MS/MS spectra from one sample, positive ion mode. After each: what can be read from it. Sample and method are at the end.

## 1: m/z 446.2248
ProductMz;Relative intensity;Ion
84.0417;140;
84.0825;204;
86.0605;713;C4H8NO+
86.0952;340;
110.0657;113;
129.1012;210;
143.0821;840;C6H11N2O2+
143.1218;190;
145.0596;146;
148.0614;185;
163.0711;278;C5H11N2O4+
171.0758;181;C7H11N2O3+
221.0365;117;
258.1089;249;C10H16N3O5+
276.1186;999;C10H18N3O6+
321.2036;111;C14H29N2O6+
382.2544;115;
384.9486;128;
-> Likely formula C18H31N5O8 ([M+H]+, ion C18H32N5O8+). This scan alone may not settle the call. Retention 91 s.

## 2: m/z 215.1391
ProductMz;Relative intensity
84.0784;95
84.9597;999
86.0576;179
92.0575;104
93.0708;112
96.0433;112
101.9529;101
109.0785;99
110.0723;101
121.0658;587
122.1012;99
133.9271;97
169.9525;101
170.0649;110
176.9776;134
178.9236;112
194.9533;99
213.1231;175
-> Best ion formula, uncertain: C10H19N2O3+. This scan alone may not settle the call. Much of the strong signal is not assigned to this ion. Retention 101 s.

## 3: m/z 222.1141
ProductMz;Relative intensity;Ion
80.0513;95;
84.0790;216;
100.0473;80;
102.9477;95;
105.0720;95;
112.0817;104;
112.1063;93;
119.0710;132;C5H11O3+
121.0656;91;C8H9O+
126.0923;95;C7H12NO+ (C5H4O2 lost)
135.0090;82;
135.0451;97;
142.1224;84;
158.0941;289;
159.0955;82;
171.1151;110;
176.1069;999;C11H14NO+ (CH2O2 lost)
177.1010;99;
-> Likely formula C12H15NO3 ([M+H]+, ion C12H16NO3+). This scan alone may not settle the call. Retention 88 s.

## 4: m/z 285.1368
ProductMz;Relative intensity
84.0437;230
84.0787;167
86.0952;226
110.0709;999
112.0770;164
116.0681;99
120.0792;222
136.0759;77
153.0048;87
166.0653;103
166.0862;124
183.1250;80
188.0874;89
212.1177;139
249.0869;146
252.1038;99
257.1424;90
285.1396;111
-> Low-mass fragments fit 136.0759 C8H10NO+, 110.0709 C5H8N3+, 84.0437 C4H6NO+. Retention 104 s.

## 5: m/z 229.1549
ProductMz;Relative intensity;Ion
84.0444;42;C4H6NO+
84.0818;107;
85.0382;158;
86.0957;999;C5H12N+
100.9355;37;
105.0045;48;
105.9316;37;
110.0358;43;
113.1084;70;
128.9411;92;
141.1021;203;C7H13N2O+ (C4H8O2 lost)
141.9607;47;
146.1343;58;
160.9610;39;
169.0969;60;C8H13N2O2+ (C3H8O lost)
170.9725;40;
175.1216;38;
184.1161;42;
-> Likely formula C11H20N2O3 ([M+H]+, ion C11H21N2O3+). Class: Carboxylic acids and derivatives. Retention 91 s.

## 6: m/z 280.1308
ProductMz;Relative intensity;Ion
84.0437;184;C4H6NO+
84.0805;305;C5H10N+
91.0541;757;C7H7+
112.1079;181;
116.0699;607;C5H10NO2+
119.0474;768;C6H5N3+•
120.0802;484;C8H10N+
129.1105;179;
136.0751;999;C8H10NO+
137.0796;171;
145.0612;200;C5H9N2O3+
166.0819;221;C4H12N3O4+
172.0784;174;
175.0892;429;
190.0659;158;
200.0705;528;C12H10NO2+ (CH8N2O2 lost)
221.1010;150;
246.0778;160;
-> Best ion formula, uncertain: C13H18N3O4+. This scan alone may not settle the call. Retention 98 s.
Possible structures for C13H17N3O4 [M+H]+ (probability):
asparaginyl-phenylalanine, NC(=O)CC(N)C(=O)NC(Cc1ccccc1)C(=O)O, p=15%
NC(=O)C(Cc1ccccc1)NC(=O)C(N)CC(=O)O, p=5%
none of these, p=80%

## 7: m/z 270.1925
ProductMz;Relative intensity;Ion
84.0795;231;
86.0959;264;C5H12N+
87.0591;69;
98.0574;209;
104.0882;88;
112.0893;82;
113.0700;136;
116.0695;79;
129.1011;140;
151.0836;74;
165.1022;119;C9H13N2O+
166.1230;256;C10H16NO+
183.1485;621;C10H19N2O+ (C2H5N3O lost)
184.1507;142;
211.1443;999;C11H19N2O2+ (CH5N3 lost)
242.0996;142;
253.1643;80;
270.1902;75;C12H24N5O2+ precursor
-> Best ion formula, uncertain: C12H24N5O2+. Retention 93 s.
Possible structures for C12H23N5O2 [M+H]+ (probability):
cyclo(L-Leu-Arg), CC(C)CC1NC(=O)C(CCCNC(=N)N)NC1=O, p=39%
none of these, p=61%

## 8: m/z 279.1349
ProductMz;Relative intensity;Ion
86.0592;112;C4H8NO+
116.0684;373;
119.0523;105;
130.0616;90;
136.0752;999;C8H10NO+
137.0831;220;C8H11NO+•
144.0821;108;
158.0295;142;
163.1383;84;
168.9892;84;
186.9924;89;
219.1084;86;
232.1273;87;
233.1379;133;
235.0853;124;
237.0362;89;
262.1103;104;
279.1323;159;C14H19N2O4+ precursor
-> Best ion formula, uncertain: C14H19N2O4+. Class: Carboxylic acids and derivatives. Retention 93 s.

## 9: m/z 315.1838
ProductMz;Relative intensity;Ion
84.0432;97;
86.0602;114;C4H8NO+
86.0950;198;
86.9869;99;
109.0512;101;C4H5N4+
130.0643;999;C9H8N+
152.0587;145;C7H8N2O2+•
153.0396;97;
169.0968;149;C8H13N2O2+
175.1164;127;
198.9795;95;
215.1005;95;
223.0366;97;
241.1602;101;
242.9201;99;
256.8926;108;
268.0995;130;
298.1443;203;
-> Best ion formula, uncertain: C17H23N4O2+. This scan alone may not settle the call. Retention 98 s.

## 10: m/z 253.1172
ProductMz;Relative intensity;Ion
82.0641;84;C5H8N+
84.0830;156;
103.0539;110;C8H7+
107.0577;86;
120.0815;999;C8H10N+
125.0388;89;
137.1044;89;
138.0571;81;
142.9688;86;
149.0208;91;
154.0061;93;
162.9446;91;
166.0857;226;C9H12NO2+ (C3H5NO2 lost)
168.0848;81;
176.0695;86;
192.8737;98;
219.1200;93;
251.1488;93;
-> Likely formula C12H16N2O4 ([M+H]+, ion C12H17N2O4+). This scan alone may not settle the call. Retention 93 s.

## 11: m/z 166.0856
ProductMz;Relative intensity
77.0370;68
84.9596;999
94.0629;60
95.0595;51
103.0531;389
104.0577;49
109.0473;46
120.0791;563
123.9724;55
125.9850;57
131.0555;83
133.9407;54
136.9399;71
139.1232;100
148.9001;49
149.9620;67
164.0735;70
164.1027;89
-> Best ion formula, uncertain: C9H12NO2+. This scan alone may not settle the call. Much of the strong signal is not assigned to this ion. Retention 103 s.

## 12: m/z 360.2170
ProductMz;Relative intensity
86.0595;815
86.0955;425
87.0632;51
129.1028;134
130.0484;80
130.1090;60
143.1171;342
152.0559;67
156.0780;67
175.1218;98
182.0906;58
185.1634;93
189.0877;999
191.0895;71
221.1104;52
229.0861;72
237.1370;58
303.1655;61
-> Best ion formula, uncertain: C21H30NO4+. This scan alone may not settle the call. Much of the strong signal is not assigned to this ion. Retention 85 s.

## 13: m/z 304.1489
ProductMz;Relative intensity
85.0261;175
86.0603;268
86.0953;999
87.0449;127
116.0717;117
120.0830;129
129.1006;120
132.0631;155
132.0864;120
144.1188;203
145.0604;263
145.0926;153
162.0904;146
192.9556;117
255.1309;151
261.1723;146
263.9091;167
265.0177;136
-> Best ion formula, uncertain: C12H22N3O6+. This scan alone may not settle the call. Retention 101 s.

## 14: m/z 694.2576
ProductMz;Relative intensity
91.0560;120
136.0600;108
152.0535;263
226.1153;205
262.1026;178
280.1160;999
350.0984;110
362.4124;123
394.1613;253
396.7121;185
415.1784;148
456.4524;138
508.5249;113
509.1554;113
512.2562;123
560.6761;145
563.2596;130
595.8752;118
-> Best ion formula, uncertain: C29H44NO18+. This scan alone may not settle the call. Retention 85 s.

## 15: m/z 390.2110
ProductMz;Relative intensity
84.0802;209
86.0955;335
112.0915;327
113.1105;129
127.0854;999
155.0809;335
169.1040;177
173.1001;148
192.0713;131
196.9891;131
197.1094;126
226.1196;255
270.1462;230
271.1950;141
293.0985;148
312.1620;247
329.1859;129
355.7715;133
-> Low-mass fragments fit 86.0955 C5H12N+, 84.0802 C5H10N+. Retention 97 s.

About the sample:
Mass spectrometer: maXis
Study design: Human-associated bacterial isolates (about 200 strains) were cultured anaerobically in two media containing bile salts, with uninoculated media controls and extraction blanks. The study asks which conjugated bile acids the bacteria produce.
Medium: fecal culture medium with bile salts
Method: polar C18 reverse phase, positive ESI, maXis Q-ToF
Run type: medium control
Extract: methanol
Strain: Peptostreptococcaceae sp. AS15
Time: 72 h anaerobic incubation
Dataset: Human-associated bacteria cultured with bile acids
